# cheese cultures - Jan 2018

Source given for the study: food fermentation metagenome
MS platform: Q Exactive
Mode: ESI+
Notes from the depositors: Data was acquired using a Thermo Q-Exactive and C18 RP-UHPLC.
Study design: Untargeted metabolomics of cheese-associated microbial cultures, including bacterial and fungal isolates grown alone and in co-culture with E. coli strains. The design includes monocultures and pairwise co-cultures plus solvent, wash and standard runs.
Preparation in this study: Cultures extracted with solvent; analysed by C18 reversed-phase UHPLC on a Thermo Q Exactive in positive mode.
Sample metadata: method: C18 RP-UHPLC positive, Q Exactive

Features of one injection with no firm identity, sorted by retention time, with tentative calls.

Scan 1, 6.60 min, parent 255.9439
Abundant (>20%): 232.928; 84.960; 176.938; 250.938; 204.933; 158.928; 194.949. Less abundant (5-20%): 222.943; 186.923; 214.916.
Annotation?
Reads as inorganic or metal-containing ion. Estimated probability 0.80.

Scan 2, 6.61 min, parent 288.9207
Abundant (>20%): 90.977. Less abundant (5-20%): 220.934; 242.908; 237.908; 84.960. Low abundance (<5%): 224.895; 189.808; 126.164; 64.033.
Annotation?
Reads as inorganic or metal-containing ion. Estimated probability 0.80.

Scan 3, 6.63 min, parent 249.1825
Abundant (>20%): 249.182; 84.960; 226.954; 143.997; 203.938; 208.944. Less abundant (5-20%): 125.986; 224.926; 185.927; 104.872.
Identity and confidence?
Reads as inorganic or metal-containing ion. Estimated probability 0.80.

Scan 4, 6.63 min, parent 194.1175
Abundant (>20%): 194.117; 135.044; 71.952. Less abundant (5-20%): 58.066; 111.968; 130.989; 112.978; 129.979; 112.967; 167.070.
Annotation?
Ion C11H16NO2+, likely [M]+ of C11H16NO2; structure open.

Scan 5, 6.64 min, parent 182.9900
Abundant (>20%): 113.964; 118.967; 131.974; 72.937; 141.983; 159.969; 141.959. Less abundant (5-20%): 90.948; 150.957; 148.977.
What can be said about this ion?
Reads as inorganic or metal-containing ion. Estimated probability 0.80.

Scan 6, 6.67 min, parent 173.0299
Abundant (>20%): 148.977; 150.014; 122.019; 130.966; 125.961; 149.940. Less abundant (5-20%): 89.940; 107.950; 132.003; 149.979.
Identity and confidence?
Reads as inorganic or metal-containing ion. Estimated probability 0.80.

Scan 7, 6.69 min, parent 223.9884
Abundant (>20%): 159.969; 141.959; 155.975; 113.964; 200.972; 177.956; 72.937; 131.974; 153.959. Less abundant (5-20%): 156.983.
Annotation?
Reads as inorganic or metal-containing ion. Estimated probability 0.80.

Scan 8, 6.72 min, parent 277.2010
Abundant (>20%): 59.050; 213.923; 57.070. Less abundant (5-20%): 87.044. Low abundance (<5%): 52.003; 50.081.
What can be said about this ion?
Best ion formula, uncertain: C14H29O5+. Estimated probability 0.66.
Peaks: 57.070 C4H9+; 59.050 C3H7O+; 87.044 C4H7O2+

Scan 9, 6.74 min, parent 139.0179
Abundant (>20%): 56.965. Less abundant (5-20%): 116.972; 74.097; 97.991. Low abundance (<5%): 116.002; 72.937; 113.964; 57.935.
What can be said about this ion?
Reads as inorganic or metal-containing ion. Estimated probability 0.80.

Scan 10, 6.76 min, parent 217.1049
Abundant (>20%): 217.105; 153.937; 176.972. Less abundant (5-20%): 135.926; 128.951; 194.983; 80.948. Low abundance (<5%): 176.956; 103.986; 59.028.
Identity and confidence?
Reads as inorganic or metal-containing ion. Estimated probability 0.80.

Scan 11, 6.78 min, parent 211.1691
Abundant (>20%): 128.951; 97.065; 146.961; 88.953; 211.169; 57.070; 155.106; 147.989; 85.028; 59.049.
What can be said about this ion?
Ion C13H23O2+, likely [M+H]+ of C13H22O2; structure open. Some main peaks are unassigned, so the spectrum may be mixed.

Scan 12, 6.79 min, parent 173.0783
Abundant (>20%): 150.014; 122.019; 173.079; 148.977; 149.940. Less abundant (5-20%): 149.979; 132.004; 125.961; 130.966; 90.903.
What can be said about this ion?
Best ion formula, uncertain: C6H14NaO4+. Another ion of the same compound would help confirm this. Some main peaks are unassigned, so the spectrum may be mixed.

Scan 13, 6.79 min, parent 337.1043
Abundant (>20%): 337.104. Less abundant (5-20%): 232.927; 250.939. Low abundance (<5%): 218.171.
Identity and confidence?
Best ion formula, uncertain: C18H18NaO5+. A better scan would help confirm this.

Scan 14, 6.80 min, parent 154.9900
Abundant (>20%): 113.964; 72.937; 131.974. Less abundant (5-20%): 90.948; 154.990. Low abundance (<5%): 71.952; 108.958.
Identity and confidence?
Reads as inorganic or metal-containing ion. Estimated probability 0.80.

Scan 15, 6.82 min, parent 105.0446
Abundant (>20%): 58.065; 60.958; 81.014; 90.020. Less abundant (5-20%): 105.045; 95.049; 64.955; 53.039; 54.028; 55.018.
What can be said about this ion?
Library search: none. Formula: undetermined.

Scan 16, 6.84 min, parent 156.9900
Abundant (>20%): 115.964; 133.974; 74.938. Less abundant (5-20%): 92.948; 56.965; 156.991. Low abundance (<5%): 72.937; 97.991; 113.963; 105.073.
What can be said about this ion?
Reads as inorganic or metal-containing ion. Estimated probability 0.80.

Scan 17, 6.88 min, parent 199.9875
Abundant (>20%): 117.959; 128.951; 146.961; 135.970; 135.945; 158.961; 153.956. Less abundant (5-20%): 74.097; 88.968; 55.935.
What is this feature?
Reads as inorganic or metal-containing ion. Estimated probability 0.80.

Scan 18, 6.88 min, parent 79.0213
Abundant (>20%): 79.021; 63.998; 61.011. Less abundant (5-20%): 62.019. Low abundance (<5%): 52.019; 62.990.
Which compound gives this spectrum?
Best ion formula, uncertain: C2H7OS+. Estimated probability 0.90.
Peaks: 61.011 C2H5S+ (H2O lost); 79.021 precursor
Ranked candidates for C2H6OS [M+H]+: Dimethyl sulfoxide, C[S+](C)[O-] 0.41; 2-Mercaptoethanol, OCCS 0.04; not listed 0.55

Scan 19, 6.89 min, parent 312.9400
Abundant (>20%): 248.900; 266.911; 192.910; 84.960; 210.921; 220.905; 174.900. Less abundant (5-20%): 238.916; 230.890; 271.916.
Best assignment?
Reads as inorganic or metal-containing ion. Estimated probability 0.80.

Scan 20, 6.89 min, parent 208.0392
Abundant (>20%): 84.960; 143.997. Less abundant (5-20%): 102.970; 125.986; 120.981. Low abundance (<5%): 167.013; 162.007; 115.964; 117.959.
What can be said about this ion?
Reads as calcium adduct ion (CaC7H10N3O2+). Estimated probability 0.80.

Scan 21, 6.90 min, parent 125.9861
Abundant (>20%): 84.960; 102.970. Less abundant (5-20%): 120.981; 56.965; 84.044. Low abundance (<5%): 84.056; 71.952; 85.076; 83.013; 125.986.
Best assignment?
Reads as calcium adduct ion (CaC3H4NO2+). Estimated probability 0.65.

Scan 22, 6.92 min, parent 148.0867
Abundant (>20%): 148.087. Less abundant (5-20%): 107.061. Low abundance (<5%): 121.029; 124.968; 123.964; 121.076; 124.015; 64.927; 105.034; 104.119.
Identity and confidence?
Best ion formula, uncertain: C8H10N3+.

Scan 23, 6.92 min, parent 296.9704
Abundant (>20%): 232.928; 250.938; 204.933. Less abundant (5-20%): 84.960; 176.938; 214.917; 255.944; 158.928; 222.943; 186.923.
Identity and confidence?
Reads as inorganic or metal-containing ion. Estimated probability 0.80.

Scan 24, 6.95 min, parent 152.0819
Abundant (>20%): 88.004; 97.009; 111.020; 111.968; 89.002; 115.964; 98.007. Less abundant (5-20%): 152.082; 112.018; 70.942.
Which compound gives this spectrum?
Best ion formula, uncertain: C7H10N3O+. A better scan would help confirm this. Some main peaks are unassigned, so the spectrum may be mixed.

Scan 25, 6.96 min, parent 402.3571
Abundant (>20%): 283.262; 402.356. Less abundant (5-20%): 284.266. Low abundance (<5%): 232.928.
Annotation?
[M]+ of C23H48NO4; a weak lead is 2-hexadecanoyloxyethyl-bis(2-hydroxyethyl)-methylazanium, CCCCCCCCCCCCCCCC(=O)OCC[N+](C)(CCO)CCO or something close to it. Estimated probability 0.70.
Peaks: 283.262 C18H35O2+; 402.356 precursor
Ranked candidates: 2-hexadecanoyloxyethyl-bis(2-hydroxyethyl)-methylazanium, CCCCCCCCCCCCCCCC(=O)OCC[N+](C)(CCO)CCO as [M]+ 0.70; 2-[2-[2-(methylamino)ethoxy]ethoxy]ethyl hexadecanoate, CCCCCCCCCCCCCCCC(=O)OCCOCCOCCNC as [M+H]+ 0.03; not listed 0.27

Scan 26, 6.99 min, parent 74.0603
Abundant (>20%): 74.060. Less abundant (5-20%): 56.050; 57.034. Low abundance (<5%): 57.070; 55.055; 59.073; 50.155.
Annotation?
Best ion formula, uncertain: C3H8NO+. Estimated probability 0.89.
Peaks: 56.050 C3H6N+ (H2O lost); 57.034 C3H5O+ (NH3 lost); 74.060 precursor
Ranked candidates for C3H7NO [M+H]+: 2-aminoprop-2-en-1-ol, C=C(N)CO 0.15; N-Methylacetamide, CNC(C)=O 0.11; Propanamide, CCC(N)=O 0.09; 3-aminoprop-2-en-1-ol, NC=CCO 0.08; Aminoacetone, CC(=O)CN 0.07; not listed 0.50

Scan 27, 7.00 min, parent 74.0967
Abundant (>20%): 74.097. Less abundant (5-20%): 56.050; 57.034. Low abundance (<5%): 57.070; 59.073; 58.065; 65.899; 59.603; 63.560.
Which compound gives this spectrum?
Best ion formula, uncertain: C4H12N+.

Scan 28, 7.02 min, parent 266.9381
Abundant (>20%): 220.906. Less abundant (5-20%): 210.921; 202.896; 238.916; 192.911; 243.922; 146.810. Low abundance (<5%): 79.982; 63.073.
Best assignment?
Reads as inorganic or metal-containing ion. Estimated probability 0.80.

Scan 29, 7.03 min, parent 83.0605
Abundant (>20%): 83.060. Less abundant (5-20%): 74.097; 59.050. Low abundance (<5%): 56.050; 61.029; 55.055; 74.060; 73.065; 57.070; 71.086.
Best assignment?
Best ion formula, uncertain: C4H7N2+.

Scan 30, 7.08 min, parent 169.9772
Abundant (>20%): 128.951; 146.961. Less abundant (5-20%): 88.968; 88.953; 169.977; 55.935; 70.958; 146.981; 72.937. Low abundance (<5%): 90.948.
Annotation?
Reads as inorganic or metal-containing ion. Estimated probability 0.80.

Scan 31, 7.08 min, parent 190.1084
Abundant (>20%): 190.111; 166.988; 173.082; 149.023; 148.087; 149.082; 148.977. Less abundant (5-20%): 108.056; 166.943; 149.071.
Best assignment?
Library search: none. Formula: undetermined. Losses from the precursor: NH3 to 173.082.

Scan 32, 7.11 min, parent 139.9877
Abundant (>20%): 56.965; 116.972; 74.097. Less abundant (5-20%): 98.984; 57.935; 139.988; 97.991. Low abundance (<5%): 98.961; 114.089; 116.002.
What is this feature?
Reads as inorganic or metal-containing ion. Estimated probability 0.80.

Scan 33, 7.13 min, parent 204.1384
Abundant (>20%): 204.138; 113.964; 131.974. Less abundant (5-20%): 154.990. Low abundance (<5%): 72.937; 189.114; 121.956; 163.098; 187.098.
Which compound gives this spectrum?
Best ion formula, uncertain: C13H18NO+. The call may need more than this one scan.

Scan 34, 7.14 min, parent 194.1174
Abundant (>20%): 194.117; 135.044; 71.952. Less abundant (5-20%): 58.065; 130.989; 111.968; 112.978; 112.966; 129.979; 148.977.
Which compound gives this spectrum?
Ion C11H16NO2+, likely [M]+ of C11H16NO2; structure open.
